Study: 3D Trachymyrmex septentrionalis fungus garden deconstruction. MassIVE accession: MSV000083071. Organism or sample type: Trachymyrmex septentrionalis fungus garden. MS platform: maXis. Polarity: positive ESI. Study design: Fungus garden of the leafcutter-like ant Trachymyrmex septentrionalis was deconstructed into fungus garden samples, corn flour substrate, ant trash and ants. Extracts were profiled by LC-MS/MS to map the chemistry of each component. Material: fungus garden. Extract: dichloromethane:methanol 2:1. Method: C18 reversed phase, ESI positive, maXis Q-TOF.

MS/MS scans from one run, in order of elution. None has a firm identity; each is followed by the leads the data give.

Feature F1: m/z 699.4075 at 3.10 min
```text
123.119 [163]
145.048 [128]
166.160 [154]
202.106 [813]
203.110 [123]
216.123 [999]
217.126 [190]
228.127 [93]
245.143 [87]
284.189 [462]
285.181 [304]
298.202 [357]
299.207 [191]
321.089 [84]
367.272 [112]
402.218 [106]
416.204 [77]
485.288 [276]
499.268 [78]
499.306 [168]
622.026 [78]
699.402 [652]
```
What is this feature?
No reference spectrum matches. No confident formula. Fragments with one fitting formula: 166.160 C11H20N+.

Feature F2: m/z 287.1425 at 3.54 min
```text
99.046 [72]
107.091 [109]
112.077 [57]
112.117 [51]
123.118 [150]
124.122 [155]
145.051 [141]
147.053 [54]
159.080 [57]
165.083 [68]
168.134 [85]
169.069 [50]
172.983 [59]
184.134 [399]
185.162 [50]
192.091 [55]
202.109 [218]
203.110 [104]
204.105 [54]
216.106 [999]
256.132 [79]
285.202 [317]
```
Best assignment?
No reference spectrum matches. No confident formula. Fragments with one fitting formula: 123.118 C9H15+, 112.077 C6H10NO+.

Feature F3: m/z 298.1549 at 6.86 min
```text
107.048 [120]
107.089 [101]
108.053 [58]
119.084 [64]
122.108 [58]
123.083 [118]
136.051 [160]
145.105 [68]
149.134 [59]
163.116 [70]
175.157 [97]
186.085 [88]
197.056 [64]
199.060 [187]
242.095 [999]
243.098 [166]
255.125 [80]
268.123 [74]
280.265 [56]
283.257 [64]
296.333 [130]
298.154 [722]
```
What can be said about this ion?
C17H20N3O2+; most likely C17H19N3O2 as [M+H]+. No structure assigned. Some main peaks are unassigned, so the spectrum may be mixed.

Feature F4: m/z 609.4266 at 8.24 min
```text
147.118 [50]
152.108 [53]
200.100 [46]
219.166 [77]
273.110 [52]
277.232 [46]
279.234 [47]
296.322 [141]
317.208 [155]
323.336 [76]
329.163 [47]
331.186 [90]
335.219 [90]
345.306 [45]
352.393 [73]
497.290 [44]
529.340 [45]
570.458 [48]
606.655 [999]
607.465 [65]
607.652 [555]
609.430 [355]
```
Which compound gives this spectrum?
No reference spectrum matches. No confident formula. Fragments with one fitting formula: 152.108 C9H14NO+, 147.118 C11H15+.
